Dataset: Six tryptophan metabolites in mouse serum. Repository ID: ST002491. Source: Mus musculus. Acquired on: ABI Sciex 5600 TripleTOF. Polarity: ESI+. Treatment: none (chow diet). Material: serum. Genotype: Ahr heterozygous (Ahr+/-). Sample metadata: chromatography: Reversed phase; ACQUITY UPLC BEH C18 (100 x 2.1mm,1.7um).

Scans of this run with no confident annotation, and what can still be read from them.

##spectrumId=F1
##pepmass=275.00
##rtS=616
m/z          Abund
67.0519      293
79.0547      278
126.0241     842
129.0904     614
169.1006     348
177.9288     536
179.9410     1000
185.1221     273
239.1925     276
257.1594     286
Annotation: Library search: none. No confident formula.

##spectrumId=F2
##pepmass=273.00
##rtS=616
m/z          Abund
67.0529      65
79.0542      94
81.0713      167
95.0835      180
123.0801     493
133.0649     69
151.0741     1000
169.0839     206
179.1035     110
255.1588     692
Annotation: Likely inorganic or metal-containing ion. This scan alone may not settle the call. Confidence 0.78.

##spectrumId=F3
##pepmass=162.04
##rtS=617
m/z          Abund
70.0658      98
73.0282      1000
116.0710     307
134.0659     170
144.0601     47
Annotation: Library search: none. No confident formula. Small ions: 73.0282 C3H5O2+.

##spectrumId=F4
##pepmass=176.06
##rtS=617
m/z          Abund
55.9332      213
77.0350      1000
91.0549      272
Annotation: Likely inorganic or metal-containing ion. This scan alone may not settle the call. Confidence 0.78.

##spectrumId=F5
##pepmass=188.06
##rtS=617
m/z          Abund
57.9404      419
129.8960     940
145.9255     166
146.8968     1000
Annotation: Likely inorganic or metal-containing ion. This scan alone may not settle the call. Confidence 0.78.

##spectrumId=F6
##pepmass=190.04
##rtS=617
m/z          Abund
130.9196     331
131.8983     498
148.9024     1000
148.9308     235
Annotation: Likely inorganic or metal-containing ion. Confidence 0.80.

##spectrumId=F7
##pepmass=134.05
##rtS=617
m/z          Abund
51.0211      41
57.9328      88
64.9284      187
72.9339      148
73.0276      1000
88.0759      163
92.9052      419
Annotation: Likely inorganic or metal-containing ion. This scan alone may not settle the call. Confidence 0.78.

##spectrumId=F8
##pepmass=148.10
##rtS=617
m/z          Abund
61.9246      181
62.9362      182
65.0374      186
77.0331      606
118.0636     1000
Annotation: Likely inorganic or metal-containing ion. This scan alone may not settle the call. Confidence 0.78.

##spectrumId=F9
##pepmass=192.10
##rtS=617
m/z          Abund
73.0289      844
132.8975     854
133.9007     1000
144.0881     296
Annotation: Likely inorganic or metal-containing ion. This scan alone may not settle the call. Confidence 0.78.

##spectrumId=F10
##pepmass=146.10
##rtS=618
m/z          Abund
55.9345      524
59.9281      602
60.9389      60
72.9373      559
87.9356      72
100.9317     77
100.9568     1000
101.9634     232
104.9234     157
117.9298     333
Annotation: Likely inorganic or metal-containing ion. Confidence 0.80.

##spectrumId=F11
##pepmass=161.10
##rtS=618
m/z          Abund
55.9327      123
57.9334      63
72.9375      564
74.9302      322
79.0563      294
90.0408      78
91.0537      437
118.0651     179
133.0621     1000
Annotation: Likely inorganic or metal-containing ion. This scan alone may not settle the call. Confidence 0.78.

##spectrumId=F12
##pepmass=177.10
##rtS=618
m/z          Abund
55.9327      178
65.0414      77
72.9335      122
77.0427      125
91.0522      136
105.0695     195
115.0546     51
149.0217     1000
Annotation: Likely inorganic or metal-containing ion. This scan alone may not settle the call. Confidence 0.78.

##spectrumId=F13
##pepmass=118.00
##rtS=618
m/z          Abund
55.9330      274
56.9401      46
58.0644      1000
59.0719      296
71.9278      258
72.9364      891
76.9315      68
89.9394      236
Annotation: Likely inorganic or metal-containing ion. Confidence 0.80.

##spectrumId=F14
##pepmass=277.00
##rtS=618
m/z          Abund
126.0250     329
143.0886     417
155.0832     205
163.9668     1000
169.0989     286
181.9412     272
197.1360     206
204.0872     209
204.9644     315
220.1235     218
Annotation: Likely inorganic or metal-containing ion. This scan alone may not settle the call. Confidence 0.78.

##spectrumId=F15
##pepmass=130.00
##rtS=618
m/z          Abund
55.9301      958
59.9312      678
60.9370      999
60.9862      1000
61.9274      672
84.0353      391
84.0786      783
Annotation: Likely inorganic or metal-containing ion. Confidence 0.80.

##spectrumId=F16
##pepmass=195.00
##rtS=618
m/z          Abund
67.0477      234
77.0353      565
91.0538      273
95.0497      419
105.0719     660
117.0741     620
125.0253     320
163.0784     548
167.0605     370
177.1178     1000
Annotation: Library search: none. No confident formula.

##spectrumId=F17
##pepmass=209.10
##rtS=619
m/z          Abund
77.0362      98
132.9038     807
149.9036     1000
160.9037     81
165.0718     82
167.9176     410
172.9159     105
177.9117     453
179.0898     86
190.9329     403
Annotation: Likely inorganic or metal-containing ion. Confidence 0.80. The spectrum may be mixed.

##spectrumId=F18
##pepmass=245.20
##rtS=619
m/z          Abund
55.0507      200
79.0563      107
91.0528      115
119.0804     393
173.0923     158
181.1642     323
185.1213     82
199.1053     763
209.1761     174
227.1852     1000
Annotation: Likely inorganic or metal-containing ion. This scan alone may not settle the call. Confidence 0.78.

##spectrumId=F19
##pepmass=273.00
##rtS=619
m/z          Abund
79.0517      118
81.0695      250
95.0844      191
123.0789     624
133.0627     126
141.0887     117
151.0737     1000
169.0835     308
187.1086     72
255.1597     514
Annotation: Likely inorganic or metal-containing ion. This scan alone may not settle the call. Confidence 0.78.

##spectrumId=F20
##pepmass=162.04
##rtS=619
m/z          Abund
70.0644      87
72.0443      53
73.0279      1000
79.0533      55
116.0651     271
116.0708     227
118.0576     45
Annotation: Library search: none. No confident formula. Small ions: 73.0279 C3H5O2+, 72.0443 C3H6NO+.

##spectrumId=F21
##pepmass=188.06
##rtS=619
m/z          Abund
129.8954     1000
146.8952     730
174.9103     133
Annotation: Likely inorganic or metal-containing ion. This scan alone may not settle the call. Confidence 0.78.

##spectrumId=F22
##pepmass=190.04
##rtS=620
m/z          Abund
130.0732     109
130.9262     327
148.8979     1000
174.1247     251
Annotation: Likely inorganic or metal-containing ion. This scan alone may not settle the call. Confidence 0.78.

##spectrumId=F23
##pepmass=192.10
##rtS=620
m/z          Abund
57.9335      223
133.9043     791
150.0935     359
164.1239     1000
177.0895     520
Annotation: Likely inorganic or metal-containing ion. This scan alone may not settle the call. Confidence 0.78.

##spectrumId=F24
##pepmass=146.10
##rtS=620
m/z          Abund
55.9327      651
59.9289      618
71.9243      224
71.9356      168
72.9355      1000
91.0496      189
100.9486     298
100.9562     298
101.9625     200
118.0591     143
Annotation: Likely inorganic or metal-containing ion. Confidence 0.80.

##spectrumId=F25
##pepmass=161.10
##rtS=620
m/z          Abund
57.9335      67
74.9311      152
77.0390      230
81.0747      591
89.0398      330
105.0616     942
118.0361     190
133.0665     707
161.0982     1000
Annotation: Likely inorganic or metal-containing ion. This scan alone may not settle the call. Confidence 0.78.

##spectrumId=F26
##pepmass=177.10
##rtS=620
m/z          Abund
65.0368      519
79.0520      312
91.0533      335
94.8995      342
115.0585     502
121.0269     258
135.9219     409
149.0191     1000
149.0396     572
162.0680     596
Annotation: Likely inorganic or metal-containing ion. This scan alone may not settle the call. Confidence 0.78.

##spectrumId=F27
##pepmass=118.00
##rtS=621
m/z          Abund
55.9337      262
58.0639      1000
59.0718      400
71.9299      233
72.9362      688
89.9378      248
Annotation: Likely inorganic or metal-containing ion. Confidence 0.80.

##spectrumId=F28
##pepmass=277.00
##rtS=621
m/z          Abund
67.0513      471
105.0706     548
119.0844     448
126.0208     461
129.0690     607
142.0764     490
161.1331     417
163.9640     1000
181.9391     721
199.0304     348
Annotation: Likely inorganic or metal-containing ion. This scan alone may not settle the call. Confidence 0.78.

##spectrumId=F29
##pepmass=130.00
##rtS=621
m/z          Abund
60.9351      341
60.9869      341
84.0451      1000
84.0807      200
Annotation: Likely inorganic or metal-containing ion. This scan alone may not settle the call. Confidence 0.78.

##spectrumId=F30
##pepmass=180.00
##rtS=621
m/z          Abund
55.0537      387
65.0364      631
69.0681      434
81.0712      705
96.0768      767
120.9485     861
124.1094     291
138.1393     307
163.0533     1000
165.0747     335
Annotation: Likely inorganic or metal-containing ion. This scan alone may not settle the call. Confidence 0.78.
